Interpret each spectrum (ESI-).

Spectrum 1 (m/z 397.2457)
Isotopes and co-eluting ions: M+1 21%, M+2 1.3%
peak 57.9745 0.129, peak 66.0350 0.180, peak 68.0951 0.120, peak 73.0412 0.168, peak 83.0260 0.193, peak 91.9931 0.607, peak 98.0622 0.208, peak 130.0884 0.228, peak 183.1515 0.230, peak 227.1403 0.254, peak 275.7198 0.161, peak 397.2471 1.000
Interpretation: By mass alone: 73.0412 C2H5N2O-, 66.0350 C4H4N-. Observed at 8.3 min. Energy setting: 53.

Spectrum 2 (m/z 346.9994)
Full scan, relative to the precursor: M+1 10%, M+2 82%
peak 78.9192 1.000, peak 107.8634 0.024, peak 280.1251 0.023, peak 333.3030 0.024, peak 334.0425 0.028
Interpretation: Reads as inorganic or metal-containing ion. Estimated probability 0.65. Observed at 7.4 min. Energy setting: 53.

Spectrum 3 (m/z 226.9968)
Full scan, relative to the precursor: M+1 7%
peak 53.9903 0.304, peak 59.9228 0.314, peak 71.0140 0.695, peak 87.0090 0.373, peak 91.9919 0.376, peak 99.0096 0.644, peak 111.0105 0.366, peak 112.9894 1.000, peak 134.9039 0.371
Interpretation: Likely magnesium adduct ion: MgC8H8O4Cl-. Estimated probability 0.55. Observed at 8.6 min. Energy setting: 53.

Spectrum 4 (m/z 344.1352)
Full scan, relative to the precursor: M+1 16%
peak 74.0250 0.653 (C2H4NO2-), peak 91.9903 1.000, peak 122.9387 0.638, peak 226.1162 0.805
Interpretation: The ion is C15H22NO8-. A better scan would help confirm this. Estimated probability 0.95. Observed at 8.3 min. Energy setting: 53.
Candidates for C15H23NO8 [M-H]-, with the chance of each: NC(Cc1ccccc1)C(=O)OC(O)C(O)C(O)C(O)C(O)CO, p=28%; O=C(O)C(Cc1ccccc1)NC(O)C(O)C(O)C(O)C(O)CO, p=6%; not listed, p=66%

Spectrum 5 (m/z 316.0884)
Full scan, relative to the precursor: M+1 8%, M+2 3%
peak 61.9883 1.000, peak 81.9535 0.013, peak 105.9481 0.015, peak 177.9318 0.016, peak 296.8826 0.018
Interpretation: Ranked ion formulas (unconfirmed): C9H18NO11-, score 0.80. Observed at 8.6 min. Energy setting: 53.

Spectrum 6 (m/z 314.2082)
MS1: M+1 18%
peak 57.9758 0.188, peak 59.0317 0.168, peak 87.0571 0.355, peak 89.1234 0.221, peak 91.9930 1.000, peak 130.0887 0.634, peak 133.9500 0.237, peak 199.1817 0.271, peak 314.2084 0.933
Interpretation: Ion formula probably C15H28N3O4-. A better scan would help confirm this. Observed at 8.0 min. Energy setting: 53.

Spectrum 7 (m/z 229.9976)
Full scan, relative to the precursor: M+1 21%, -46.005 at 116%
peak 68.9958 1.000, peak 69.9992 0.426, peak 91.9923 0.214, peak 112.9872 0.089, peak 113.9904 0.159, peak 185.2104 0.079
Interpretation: Ion formula probably C4H3F6O4-. The selected precursor is its M+1 isotope peak. Estimated probability 0.80. Observed at 7.9 min. Energy setting: 53.

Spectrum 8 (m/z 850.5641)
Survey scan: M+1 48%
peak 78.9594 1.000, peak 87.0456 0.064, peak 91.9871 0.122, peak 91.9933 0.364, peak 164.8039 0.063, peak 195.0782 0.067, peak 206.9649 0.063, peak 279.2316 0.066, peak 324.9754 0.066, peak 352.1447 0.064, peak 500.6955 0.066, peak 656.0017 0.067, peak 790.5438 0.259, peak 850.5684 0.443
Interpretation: Precursor loses C2H4O2 to 790.5438. By mass alone: 87.0456 C4H7O2-. Observed at 8.1 min. Energy setting: 53.

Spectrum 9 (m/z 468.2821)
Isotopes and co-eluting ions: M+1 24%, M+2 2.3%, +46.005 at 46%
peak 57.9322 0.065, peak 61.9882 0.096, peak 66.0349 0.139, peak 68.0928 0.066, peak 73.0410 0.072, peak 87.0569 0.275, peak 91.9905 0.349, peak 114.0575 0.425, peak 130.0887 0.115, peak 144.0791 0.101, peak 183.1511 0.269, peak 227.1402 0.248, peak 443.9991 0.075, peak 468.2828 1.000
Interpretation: By mass alone: 87.0569 C3H7N2O-, 73.0410 C2H5N2O-, 66.0349 C4H4N-. Observed at 8.7 min. Energy setting: 53.

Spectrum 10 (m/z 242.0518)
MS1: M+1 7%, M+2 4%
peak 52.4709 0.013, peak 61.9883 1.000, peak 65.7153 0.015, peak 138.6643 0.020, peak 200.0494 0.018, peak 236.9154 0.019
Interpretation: Ion formula probably C6H12NO9-. Estimated probability 0.74. Observed at 8.0 min. Energy setting: 53.

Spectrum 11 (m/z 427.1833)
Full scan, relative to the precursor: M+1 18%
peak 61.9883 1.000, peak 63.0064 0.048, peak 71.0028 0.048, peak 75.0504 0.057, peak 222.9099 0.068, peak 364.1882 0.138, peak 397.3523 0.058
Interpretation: Ranked ion formulas (unconfirmed): C18H27N4O8-, score 0.31. Observed at 8.6 min. Energy setting: 53.

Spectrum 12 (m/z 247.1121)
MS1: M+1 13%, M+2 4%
peak 61.9053 0.120, peak 88.9106 0.115, peak 91.9907 0.442, peak 141.1043 0.271 (C7H13N2O- (C3H6O2S lost)), peak 155.1202 0.148, peak 195.1099 0.126, peak 199.1093 0.246 (C9H15N2O3- (CH4S lost)), peak 247.1127 1.000 (C10H19N2O3S- (precursor))
Interpretation: Likely CSCCC(NC(=O)C(N)C(C)C)C(=O)O or a close isomer (C10H20N2O3S, [M-H]-). A better scan would help confirm this. Estimated probability 0.78. Observed at 8.5 min. Energy setting: 53.
Candidates for C10H20N2O3S [M-H]-, with the chance of each: CSCCC(NC(=O)C(N)C(C)C)C(=O)O, p=78%; not listed, p=22%

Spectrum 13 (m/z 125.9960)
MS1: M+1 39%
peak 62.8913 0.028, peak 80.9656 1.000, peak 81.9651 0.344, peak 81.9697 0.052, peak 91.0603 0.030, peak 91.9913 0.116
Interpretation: Reads as inorganic or metal-containing ion. Estimated probability 0.80. Observed at 8.1 min. Energy setting: 53.

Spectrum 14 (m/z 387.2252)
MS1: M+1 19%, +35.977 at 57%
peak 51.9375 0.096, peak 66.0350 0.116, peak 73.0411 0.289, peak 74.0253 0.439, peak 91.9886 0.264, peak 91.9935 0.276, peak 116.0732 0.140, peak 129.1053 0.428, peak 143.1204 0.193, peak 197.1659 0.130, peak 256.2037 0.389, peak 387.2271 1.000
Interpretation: The ion is C17H31N4O6-. A better scan would help confirm this. Observed at 8.7 min. Energy setting: 53.

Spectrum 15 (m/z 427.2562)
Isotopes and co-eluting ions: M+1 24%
peak 61.9883 0.825, peak 73.0412 0.227 (C2H5N2O-), peak 91.9900 0.354, peak 91.9954 0.202, peak 98.0616 0.257 (C5H8NO-), peak 98.9111 0.209, peak 114.0578 0.220, peak 130.0886 0.376, peak 130.9721 0.204, peak 227.1411 0.889 (C11H19N2O3-), peak 243.1456 0.244 (C10H19N4O3- (C10H16O3 lost)), peak 335.1155 0.238, peak 427.2578 1.000 (C20H35N4O6- (precursor))
Interpretation: The ion is C20H35N4O6-. A better scan would help confirm this. Estimated probability 0.97. Observed at 8.5 min. Energy setting: 53.

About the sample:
Organism or sample type: Mus musculus
MS platform: Thermo Q Exactive Orbitrap
Sample metadata: material: duodenum intestinal content; treatment: vehicle (saline); time: 4 h after injection; chromatography: HILIC; Merck SeQuant ZIC-HILIC (150 x 2.1 mm, 5 µm); sample source: Intestinal content; treatment group: Vehicle
Title: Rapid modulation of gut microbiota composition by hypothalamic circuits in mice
